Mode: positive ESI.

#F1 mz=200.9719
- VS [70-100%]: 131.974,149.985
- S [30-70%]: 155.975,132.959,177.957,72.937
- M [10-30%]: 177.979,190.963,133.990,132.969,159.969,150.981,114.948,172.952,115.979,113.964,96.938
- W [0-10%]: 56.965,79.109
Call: Likely inorganic or metal-containing ion. The spectrum may be mixed. Retention 1.5 min. Collision energy 40.

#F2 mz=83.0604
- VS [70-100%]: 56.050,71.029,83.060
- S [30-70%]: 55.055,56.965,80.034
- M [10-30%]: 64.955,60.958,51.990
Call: Composition C4H7N2+; not identified further. A better scan would help confirm this. The spectrum may be mixed. Retention 1.9 min. Collision energy 40.

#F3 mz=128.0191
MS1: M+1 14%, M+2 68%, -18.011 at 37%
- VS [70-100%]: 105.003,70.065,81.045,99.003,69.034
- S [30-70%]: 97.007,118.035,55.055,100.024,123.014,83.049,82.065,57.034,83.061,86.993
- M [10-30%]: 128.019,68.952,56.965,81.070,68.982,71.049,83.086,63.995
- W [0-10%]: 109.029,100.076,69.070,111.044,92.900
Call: Mass differences fit CO to 100.024. Retention 1.0 min. Collision energy 40.

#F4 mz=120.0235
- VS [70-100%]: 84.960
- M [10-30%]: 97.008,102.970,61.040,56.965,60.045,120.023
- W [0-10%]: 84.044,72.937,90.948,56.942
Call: Likely inorganic or metal-containing ion. The spectrum may be mixed. Retention 1.8 min. Collision energy 40.

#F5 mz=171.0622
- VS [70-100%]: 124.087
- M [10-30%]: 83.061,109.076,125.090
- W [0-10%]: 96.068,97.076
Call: Unknown. The spectrum may be mixed. Retention 0.7 min. Collision energy 40.

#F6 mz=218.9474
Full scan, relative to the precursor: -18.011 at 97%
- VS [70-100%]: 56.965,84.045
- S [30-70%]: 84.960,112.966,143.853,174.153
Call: Likely inorganic or metal-containing ion. Retention 1.8 min. Collision energy 40.

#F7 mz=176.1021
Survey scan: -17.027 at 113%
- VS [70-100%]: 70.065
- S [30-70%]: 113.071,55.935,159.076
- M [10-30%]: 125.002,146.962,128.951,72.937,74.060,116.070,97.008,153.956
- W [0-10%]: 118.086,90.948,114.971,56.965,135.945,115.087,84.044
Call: [M+H]+ of C6H13N3O3; probably Citrulline, NC(=O)NCCCC(N)C(=O)O or a near isomer. Likely class: Carboxylic acids and derivatives. Retention 0.9 min. Collision energy 40.
Fragment ions: 70.065 C4H8N+; 74.060 C3H8NO+; 84.044 C4H6NO+ loss of C2H8N2O2; 113.071 C5H9N2O+ loss of CH5NO2; 115.087 C5H11N2O+ loss of CH3NO2; 116.070 C5H10NO2+ loss of CH4N2O; 118.086 C5H12NO2+ loss of CH2N2O; 159.076 C6H11N2O3+ loss of NH3
Structure candidates for C6H13N3O3 [M+H]+, most likely first: Citrulline, NC(=O)NCCCC(N)C(=O)O 0.45; other 0.55

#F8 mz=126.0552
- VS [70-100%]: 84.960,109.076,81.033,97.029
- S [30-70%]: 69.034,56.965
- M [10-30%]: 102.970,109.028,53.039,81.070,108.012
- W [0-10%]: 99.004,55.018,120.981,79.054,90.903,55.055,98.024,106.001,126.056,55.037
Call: Composition C6H8NO2+; not identified further. Much of the strong signal is not assigned to this ion. The spectrum may be mixed. Retention 0.8 min. Collision energy 40.

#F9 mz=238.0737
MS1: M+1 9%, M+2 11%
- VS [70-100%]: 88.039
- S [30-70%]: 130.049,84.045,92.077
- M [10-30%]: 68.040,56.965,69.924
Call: Best ion formula, uncertain: C8H16NO5S+. Likely class: Carboxylic acids and derivatives. Retention 1.5 min. Collision energy 40.
Fragment ions: 84.045 C4H6NO+; 88.039 C3H6NO2+; 130.049 C5H8NO3+

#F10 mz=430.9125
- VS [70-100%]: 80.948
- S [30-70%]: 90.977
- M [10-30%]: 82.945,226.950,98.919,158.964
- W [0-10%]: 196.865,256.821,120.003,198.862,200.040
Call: Likely inorganic or metal-containing ion. The spectrum may be mixed. Retention 0.7 min. Collision energy 40.

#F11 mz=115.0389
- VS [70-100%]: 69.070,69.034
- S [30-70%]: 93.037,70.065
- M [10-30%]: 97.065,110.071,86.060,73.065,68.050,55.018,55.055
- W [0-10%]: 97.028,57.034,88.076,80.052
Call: Mass differences fit CH2O2 to 69.034. The spectrum may be mixed. Retention 0.8 min. Collision energy 40.

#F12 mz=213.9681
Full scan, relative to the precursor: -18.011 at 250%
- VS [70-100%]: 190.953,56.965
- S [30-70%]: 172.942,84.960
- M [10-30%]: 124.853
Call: Likely inorganic or metal-containing ion. Retention 1.6 min. Collision energy 40.

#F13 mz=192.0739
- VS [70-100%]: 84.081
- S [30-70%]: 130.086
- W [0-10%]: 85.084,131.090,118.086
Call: Likely formula C7H11N3O2 ([M+Na]+, ion C7H11N3NaO2+). Likely class: Carboxylic acids and derivatives. This ion alone may not settle the call. The spectrum may be mixed. Retention 0.8 min. Collision energy 40.
Fragment ions: 84.081 C5H10N+

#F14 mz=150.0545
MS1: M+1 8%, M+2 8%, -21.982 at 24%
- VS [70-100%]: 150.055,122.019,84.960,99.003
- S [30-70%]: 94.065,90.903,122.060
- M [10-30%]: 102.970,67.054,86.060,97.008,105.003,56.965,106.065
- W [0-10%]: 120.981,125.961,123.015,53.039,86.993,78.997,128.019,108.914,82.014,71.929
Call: Composition C8H8NO2+; not identified further. Much of the strong signal is not assigned to this ion. Retention 1.9 min. Collision energy 40.

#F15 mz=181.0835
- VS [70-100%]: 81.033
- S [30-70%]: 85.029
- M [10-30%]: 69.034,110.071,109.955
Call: Not annotated. Retention 0.7 min. Collision energy 40.

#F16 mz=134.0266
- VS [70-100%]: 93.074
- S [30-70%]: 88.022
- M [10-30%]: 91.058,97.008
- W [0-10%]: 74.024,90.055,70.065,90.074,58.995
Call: Mass differences fit CH2O2 to 88.022. The spectrum may be mixed. Retention 0.9 min. Collision energy 40.

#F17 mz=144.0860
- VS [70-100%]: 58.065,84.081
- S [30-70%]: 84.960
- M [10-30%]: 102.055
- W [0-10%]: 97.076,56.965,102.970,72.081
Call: Unassigned. The spectrum may be mixed. Retention 1.0 min. Collision energy 40.

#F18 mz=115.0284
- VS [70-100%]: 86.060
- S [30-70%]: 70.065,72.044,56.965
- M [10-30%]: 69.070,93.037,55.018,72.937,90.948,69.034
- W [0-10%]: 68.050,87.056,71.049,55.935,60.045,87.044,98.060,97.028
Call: Unknown. The spectrum may be mixed. Retention 1.9 min. Collision energy 40.

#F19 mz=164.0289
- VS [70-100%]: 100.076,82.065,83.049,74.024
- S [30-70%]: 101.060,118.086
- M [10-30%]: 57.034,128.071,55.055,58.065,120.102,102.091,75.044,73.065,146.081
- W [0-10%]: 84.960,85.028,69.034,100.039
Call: Unassigned. The spectrum may be mixed. Retention 0.8 min. Collision energy 40.

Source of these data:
Sample origin: Canis lupus familiaris
Instrument: Thermo Q Exactive Orbitrap
Sample: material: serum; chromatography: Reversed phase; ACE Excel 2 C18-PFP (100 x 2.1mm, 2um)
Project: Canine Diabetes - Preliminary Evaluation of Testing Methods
